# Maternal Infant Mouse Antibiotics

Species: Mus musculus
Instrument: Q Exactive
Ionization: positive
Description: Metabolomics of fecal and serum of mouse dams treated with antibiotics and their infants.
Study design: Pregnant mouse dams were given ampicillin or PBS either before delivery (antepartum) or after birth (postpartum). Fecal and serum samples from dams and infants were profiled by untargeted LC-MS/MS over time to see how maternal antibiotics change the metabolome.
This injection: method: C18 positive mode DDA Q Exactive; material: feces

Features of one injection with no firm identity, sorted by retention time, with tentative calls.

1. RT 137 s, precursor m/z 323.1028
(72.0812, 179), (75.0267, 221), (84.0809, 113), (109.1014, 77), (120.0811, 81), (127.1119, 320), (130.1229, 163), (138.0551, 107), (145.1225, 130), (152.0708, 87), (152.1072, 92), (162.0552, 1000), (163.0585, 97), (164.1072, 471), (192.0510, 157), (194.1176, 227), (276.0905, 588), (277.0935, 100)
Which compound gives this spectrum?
The ion at 162.0552 would be the monomer if this is a proton-bound dimer. Tentative formulas, best first: C18H15N2O4+ 0.88. If right, neutral C18H14N2O4, [M+H]+. If C18H15N2O4+: fragment formulas: 162.0552 C9H8NO2+, 152.0708 C8H10NO2+, 138.0551 C7H8NO2+, 120.0811 C8H10N+. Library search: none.

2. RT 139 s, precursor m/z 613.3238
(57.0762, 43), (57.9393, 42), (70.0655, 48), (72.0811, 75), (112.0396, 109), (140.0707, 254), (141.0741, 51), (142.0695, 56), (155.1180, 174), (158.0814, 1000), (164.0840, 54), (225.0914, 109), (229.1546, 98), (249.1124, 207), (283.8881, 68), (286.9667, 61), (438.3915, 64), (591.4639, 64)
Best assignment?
Fragments with one fitting formula: 158.0814 C7H12NO3+, 155.1180 C8H15N2O+, 140.0707 C7H10NO2+, 112.0396 C5H6NO2+, 72.0811 C4H10N+. Tentative formulas, best first: C32H45N4O8+ 0.14. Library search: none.

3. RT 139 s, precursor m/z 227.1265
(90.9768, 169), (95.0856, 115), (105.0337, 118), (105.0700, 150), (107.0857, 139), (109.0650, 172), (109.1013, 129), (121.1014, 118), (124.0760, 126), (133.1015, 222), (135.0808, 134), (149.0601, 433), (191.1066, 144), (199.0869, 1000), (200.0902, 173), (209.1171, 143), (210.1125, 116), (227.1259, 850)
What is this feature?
Best ion formula, uncertain: C10H20NaO4+. This spectrum alone may not be enough to confirm it.

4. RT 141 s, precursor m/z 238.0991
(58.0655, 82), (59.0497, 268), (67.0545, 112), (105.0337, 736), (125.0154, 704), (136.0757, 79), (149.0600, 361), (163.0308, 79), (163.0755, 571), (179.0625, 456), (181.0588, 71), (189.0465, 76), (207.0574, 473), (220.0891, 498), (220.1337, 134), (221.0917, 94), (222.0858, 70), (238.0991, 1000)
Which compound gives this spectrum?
Tentatively Ketamine, CNC1(c2ccccc2Cl)CCCCC1=O or a related isomer (C13H16ClNO, [M+H]+).
Fragment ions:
  238.0991 C13H17ClNO+ precursor
  220.0891 C13H15ClN+ (H2O lost)
  207.0574 C12H12ClO+ (CH5N lost)
  189.0465 C12H10Cl+ (CH7NO lost)
  179.0625 C11H12Cl+ (C2H5NO lost)
  163.0308 C10H8Cl+ (C3H9NO lost)
  136.0757 C8H10NO+
  125.0154 C7H6Cl+
  105.0337 C7H5O+
  67.0545 C5H7+
  59.0497 C3H7O+
  58.0655 C3H8N+
Structure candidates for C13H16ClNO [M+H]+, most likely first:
  Ketamine, CNC1(c2ccccc2Cl)CCCCC1=O (0.25)
  1-(2-chlorophenyl)-2-methyliminocyclohexan-1-ol, CN=C1CCCCC1(O)c1ccccc1Cl (0.04)
  not listed (0.71)

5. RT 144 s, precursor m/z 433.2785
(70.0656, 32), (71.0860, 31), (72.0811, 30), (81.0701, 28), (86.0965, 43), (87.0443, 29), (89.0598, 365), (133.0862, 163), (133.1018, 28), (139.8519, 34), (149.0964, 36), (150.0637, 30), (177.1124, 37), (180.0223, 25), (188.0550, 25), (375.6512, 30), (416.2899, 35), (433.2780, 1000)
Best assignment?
Fragments with one fitting formula: 149.0964 C10H13O+, 133.1018 C10H13+, 133.0862 C6H13O3+, 89.0598 C4H9O2+, 87.0443 C4H7O2+, 86.0965 C5H12N+, 81.0701 C6H9+, 72.0811 C4H10N+, 71.0860 C5H11+, 70.0656 C4H8N+. Formula: undetermined. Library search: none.

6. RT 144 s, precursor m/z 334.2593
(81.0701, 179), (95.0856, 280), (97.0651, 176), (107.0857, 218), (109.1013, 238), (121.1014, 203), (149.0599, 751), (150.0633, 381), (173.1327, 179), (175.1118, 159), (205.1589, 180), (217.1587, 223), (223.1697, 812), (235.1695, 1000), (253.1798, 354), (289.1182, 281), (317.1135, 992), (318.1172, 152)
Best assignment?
Fragments with one fitting formula: 121.1014 C9H13+, 109.1013 C8H13+, 107.0857 C8H11+, 97.0651 C6H9O+, 95.0856 C7H11+, 81.0701 C6H9+. Formula: undetermined. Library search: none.

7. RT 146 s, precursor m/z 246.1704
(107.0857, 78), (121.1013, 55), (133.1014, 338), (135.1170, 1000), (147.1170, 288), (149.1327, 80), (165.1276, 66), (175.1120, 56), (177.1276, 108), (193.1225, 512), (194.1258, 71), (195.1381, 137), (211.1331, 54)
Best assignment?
Likely formula C12H20O4 ([M+NH4]+, ion C12H24NO4+).
Fragment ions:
  211.1331 C12H19O3+ (H2O + NH3 lost)
  193.1225 C12H17O2+ (2 H2O + NH3 lost)
  175.1120 C12H15O+ (H9NO3 lost)
  165.1276 C11H17O+ (CH7NO3 lost)
  149.1327 C11H17+ (CH7NO4 lost)
  147.1170 C11H15+ (CH9NO4 lost)
  135.1170 C10H15+
  133.1014 C10H13+
  121.1013 C9H13+
  107.0857 C8H11+

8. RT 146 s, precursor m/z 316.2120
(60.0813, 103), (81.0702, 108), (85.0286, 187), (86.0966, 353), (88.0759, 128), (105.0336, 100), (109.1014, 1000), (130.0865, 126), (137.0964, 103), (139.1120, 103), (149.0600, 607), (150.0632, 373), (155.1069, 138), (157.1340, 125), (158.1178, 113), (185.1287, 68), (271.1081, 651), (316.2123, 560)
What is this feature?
A weak lead: CAR 9:1;O, C16H29NO5, [M+H]+.
Fragment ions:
  316.2123 C16H30NO5+ precursor
  158.1178 C8H16NO2+
  155.1069 C9H15O2+
  149.0600 C9H9O2+
  139.1120 C9H15O+
  137.0964 C9H13O+
  130.0865 C6H12NO2+
  109.1014 C8H13+
  105.0336 C7H5O+
  88.0759 C4H10NO+
  86.0966 C5H12N+
  85.0286 C4H5O2+
  81.0702 C6H9+
  60.0813 C3H10N+

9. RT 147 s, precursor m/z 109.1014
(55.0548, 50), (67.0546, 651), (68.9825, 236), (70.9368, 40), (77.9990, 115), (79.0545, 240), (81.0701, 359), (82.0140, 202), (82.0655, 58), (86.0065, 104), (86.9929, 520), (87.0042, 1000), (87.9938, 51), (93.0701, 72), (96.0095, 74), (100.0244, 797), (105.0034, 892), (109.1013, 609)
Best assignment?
The ion is C8H13+. This ion alone may not settle the call. Some main peaks are unassigned, so the spectrum may be mixed.

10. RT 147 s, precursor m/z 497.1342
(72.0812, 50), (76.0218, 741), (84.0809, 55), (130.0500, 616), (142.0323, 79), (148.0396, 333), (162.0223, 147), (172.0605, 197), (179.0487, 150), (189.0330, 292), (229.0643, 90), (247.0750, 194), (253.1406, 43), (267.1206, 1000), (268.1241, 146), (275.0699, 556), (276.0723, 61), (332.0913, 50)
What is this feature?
Likely formula C20H24N4O9S ([M+H]+, ion C20H25N4O9S+).
Fragment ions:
  332.0913 C12H18N3O6S+
  267.1206 C18H19S+
  172.0605 C7H10NO4+
  162.0223 C5H8NO3S+
  148.0396 C8H6NO2+
  142.0323 C6H8NOS+
  130.0500 C5H8NO3+
  84.0809 C5H10N+
  76.0218 C2H6NS+
  72.0812 C4H10N+

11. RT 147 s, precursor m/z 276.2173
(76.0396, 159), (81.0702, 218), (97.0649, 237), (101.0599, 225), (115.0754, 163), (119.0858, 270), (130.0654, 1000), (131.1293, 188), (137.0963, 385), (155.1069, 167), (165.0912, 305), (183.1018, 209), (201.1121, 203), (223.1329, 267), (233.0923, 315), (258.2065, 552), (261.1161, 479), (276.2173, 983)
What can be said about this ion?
Best ion formula, uncertain: C14H30NO4+.

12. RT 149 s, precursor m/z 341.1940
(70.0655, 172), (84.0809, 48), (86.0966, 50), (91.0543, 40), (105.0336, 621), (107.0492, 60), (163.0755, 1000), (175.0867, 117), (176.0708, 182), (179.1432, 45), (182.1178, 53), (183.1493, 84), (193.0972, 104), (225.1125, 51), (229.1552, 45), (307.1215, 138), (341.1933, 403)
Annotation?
Fragments with one fitting formula: 107.0492 C7H7O+, 86.0966 C5H12N+, 70.0655 C4H8N+. Formula: undetermined. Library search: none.

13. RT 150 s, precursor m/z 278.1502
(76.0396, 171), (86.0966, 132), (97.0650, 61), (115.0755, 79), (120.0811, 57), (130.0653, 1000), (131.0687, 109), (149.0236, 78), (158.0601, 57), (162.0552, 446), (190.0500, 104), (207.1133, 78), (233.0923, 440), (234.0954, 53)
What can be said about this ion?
Mass differences fit C2H7N to 233.0923. Tentative formulas, best first: C14H20N3O3+ 0.74. If right, neutral C14H19N3O3, [M+H]+. If C14H20N3O3+: peaks explained: 233.0923 C12H13N2O3+, 207.1133 C11H15N2O2+, 190.0500 C10H8NO3+, 162.0552 C9H8NO2+, 158.0601 C10H8NO+, 149.0236 C8H5O3+, 130.0653 C9H8N+, 120.0811 C8H10N+, 115.0755 C6H11O2+, 97.0650 C6H9O+, 86.0966 C5H12N+, 76.0396 C2H6NO2+. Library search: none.

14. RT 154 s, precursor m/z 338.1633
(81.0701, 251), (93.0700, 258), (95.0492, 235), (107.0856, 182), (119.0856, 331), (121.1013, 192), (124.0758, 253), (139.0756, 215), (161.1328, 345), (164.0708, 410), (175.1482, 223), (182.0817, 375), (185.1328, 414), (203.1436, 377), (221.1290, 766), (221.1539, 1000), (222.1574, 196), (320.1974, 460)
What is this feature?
The ion is C14H28NO6S+. This ion alone may not settle the call.
Fragment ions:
  185.1328 C14H17+
  182.0817 C9H12NO3+
  175.1482 C13H19+
  164.0708 C9H10NO2+
  161.1328 C12H17+
  139.0756 C8H11O2+
  124.0758 C7H10NO+
  121.1013 C9H13+
  119.0856 C9H11+
  107.0856 C8H11+
  95.0492 C6H7O+
  93.0700 C7H9+
  81.0701 C6H9+

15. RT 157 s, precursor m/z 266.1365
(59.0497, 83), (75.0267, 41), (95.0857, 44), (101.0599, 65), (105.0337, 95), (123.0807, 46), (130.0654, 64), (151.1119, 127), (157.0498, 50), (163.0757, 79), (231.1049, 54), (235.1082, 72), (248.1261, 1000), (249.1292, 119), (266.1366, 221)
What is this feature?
Best ion formula, uncertain: C12H21NNaO4+.
Fragment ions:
  266.1366 C12H21NNaO4+ precursor
  248.1261 C12H19NNaO3+ (H2O lost)
  163.0757 C10H11O2+
  157.0498 C7H9O4+
  151.1119 C10H15O+
  130.0654 C9H8N+
  123.0807 C8H11O+
  105.0337 C7H5O+
  101.0599 C5H9O2+
  95.0857 C7H11+
  59.0497 C3H7O+

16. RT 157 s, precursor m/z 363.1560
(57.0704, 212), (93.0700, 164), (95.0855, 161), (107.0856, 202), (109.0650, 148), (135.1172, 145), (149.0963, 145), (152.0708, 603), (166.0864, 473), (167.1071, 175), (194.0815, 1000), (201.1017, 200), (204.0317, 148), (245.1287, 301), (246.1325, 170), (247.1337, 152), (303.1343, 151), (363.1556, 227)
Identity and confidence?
Mass differences fit C2H4O2 to 303.1343. Fragments with one fitting formula: 167.1071 C10H15O2+, 152.0708 C8H10NO2+, 149.0963 C10H13O+, 135.1172 C10H15+, 109.0650 C7H9O+, 107.0856 C8H11+, 95.0855 C7H11+, 93.0700 C7H9+, 57.0704 C4H9+. Tentative formulas, best first: C18H23N2O6+ 0.20. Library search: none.

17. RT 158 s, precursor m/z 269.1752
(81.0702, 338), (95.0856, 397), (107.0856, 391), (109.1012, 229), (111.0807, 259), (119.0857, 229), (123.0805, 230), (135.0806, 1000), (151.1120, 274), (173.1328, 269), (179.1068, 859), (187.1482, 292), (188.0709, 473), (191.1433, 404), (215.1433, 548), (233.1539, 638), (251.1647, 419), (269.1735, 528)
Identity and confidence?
Mass differences fit H2O to 251.1647, 2 H2O to 233.1539, 3 H2O to 215.1433. Fragments with one fitting formula: 151.1120 C10H15O+, 135.0806 C9H11O+, 123.0805 C8H11O+, 119.0857 C9H11+, 111.0807 C7H11O+, 109.1012 C8H13+, 107.0856 C8H11+, 95.0856 C7H11+, 81.0702 C6H9+. Formula: undetermined. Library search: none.

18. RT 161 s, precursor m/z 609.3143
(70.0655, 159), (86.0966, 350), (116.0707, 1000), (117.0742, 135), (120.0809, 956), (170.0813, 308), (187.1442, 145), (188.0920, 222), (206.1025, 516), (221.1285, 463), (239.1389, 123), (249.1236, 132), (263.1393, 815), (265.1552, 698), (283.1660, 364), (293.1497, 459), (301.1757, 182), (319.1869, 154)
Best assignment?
Likely formula C29H44N4O10 ([M+H]+, ion C29H45N4O10+). Likely class: Carboxylic acids and derivatives.
Fragment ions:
  319.1869 C14H27N2O6+
  301.1757 C14H25N2O5+
  293.1497 C15H21N2O4+
  283.1660 C14H23N2O4+
  265.1552 C14H21N2O3+
  263.1393 C14H19N2O3+
  249.1236 C13H17N2O3+
  239.1389 C12H19N2O3+
  221.1285 C12H17N2O2+
  206.1025 C8H16NO5+
  188.0920 C8H14NO4+
  187.1442 C9H19N2O2+
  170.0813 C8H12NO3+
  120.0809 C8H10N+
  116.0707 C5H10NO2+
  86.0966 C5H12N+
  70.0655 C4H8N+

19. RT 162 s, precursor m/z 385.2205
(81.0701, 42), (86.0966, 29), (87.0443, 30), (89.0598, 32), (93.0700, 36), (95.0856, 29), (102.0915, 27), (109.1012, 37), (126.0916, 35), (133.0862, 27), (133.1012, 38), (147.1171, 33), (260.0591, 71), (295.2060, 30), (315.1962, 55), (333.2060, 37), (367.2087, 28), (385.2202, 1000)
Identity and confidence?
Fragments with one fitting formula: 147.1171 C11H15+, 133.1012 C10H13+, 133.0862 C6H13O3+, 126.0916 C7H12NO+, 109.1012 C8H13+, 102.0915 C5H12NO+, 95.0856 C7H11+, 93.0700 C7H9+, 89.0598 C4H9O2+, 87.0443 C4H7O2+, 86.0966 C5H12N+, 81.0701 C6H9+. Formula: undetermined. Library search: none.

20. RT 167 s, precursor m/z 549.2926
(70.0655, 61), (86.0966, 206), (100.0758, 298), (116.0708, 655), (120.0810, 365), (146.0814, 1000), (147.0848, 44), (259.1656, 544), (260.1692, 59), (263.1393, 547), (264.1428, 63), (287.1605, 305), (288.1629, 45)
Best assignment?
Best ion formula, uncertain: C27H41N4O8+.
Fragment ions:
  287.1605 C13H23N2O5+
  263.1393 C14H19N2O3+
  259.1656 C12H23N2O4+
  146.0814 C6H12NO3+
  120.0810 C8H10N+
  116.0708 C5H10NO2+
  100.0758 C5H10NO+
  86.0966 C5H12N+
  70.0655 C4H8N+

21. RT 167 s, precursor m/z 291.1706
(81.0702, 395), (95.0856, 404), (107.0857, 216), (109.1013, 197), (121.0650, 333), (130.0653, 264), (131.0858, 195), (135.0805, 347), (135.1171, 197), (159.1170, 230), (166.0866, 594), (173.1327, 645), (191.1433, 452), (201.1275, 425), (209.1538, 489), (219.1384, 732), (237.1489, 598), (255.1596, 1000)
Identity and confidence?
Best ion formula, uncertain: C16H23N2O3+. This spectrum alone may not be enough to confirm it.
Fragment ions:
  237.1489 C14H21O3+ (C2H2N2 lost)
  219.1384 C14H19O2+ (C2H4N2O lost)
  209.1538 C13H21O2+ (C3H2N2O lost)
  201.1275 C14H17O+ (C2H6N2O2 lost)
  191.1433 C13H19O+
  173.1327 C13H17+
  166.0866 C9H12NO2+
  159.1170 C12H15+
  135.1171 C10H15+
  135.0805 C9H11O+
  131.0858 C10H11+
  130.0653 C9H8N+
  121.0650 C8H9O+
  109.1013 C8H13+
  107.0857 C8H11+
  95.0856 C7H11+
  81.0702 C6H9+
Structure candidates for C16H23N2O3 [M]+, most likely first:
  O=C(O)C1CCCN1C(=O)CCCCC[n+]1ccccc1 (in silico) (0.14)
  not listed (0.86)

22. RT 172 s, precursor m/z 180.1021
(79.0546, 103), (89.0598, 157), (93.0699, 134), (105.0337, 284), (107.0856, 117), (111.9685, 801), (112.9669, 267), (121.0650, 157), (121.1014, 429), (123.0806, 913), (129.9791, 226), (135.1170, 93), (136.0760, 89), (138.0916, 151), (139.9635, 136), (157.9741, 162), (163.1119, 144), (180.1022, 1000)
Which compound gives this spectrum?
The ion is C10H14NO2+. This scan alone may not settle the call.
Fragment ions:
  180.1022 C10H14NO2+ precursor
  138.0916 C8H12NO+ (C2H2O lost)
  136.0760 C8H10NO+ (C2H4O lost)
  123.0806 C8H11O+ (C2H3NO lost)
  121.1014 C9H13+ (CHNO2 lost)
  121.0650 C8H9O+ (C2H5NO lost)
  107.0856 C8H11+ (C2H3NO2 lost)
  105.0337 C7H5O+ (C3H9NO lost)
  93.0699 C7H9+ (C3H5NO2 lost)
  79.0546 C6H7+
Structure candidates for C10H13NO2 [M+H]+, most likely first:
  XMC, CNC(=O)Oc1cc(C)cc(C)c1 (0.30)
  (2,6-dimethylphenyl) 2-aminoacetate, Cc1cccc(C)c1OC(=O)CN (0.09)
  Xylylcarb, CNC(=O)Oc1ccc(C)c(C)c1 (0.05)
  not listed (0.56)

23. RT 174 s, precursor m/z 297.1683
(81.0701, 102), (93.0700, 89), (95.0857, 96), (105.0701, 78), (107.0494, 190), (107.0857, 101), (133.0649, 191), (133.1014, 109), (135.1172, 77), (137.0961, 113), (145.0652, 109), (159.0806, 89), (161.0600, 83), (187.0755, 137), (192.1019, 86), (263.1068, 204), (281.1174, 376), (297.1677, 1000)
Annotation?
Fragments with one fitting formula: 137.0961 C9H13O+, 135.1172 C10H15+, 133.1014 C10H13+, 107.0857 C8H11+, 107.0494 C7H7O+, 105.0701 C8H9+, 95.0857 C7H11+, 93.0700 C7H9+, 81.0701 C6H9+. Formula: undetermined. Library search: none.

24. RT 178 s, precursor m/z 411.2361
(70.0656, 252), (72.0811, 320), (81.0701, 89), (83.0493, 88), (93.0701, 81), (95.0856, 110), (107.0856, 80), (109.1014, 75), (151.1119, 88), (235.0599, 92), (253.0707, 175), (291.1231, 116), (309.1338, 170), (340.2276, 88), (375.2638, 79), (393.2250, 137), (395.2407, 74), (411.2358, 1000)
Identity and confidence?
Mass differences fit H2O to 393.2250. Fragments with one fitting formula: 151.1119 C10H15O+, 109.1014 C8H13+, 107.0856 C8H11+, 95.0856 C7H11+, 93.0701 C7H9+, 83.0493 C5H7O+, 81.0701 C6H9+, 72.0811 C4H10N+, 70.0656 C4H8N+. Formula: undetermined. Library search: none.

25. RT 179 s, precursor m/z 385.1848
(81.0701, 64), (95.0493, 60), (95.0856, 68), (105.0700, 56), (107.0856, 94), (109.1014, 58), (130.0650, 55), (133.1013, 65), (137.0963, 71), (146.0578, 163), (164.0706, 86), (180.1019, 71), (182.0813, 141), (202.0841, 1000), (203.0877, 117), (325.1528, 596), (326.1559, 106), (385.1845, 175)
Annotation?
Fragments with one fitting formula: 137.0963 C9H13O+, 133.1013 C10H13+, 130.0650 C9H8N+, 109.1014 C8H13+, 107.0856 C8H11+, 105.0700 C8H9+, 95.0856 C7H11+, 95.0493 C6H7O+, 81.0701 C6H9+. Formula: undetermined. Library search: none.
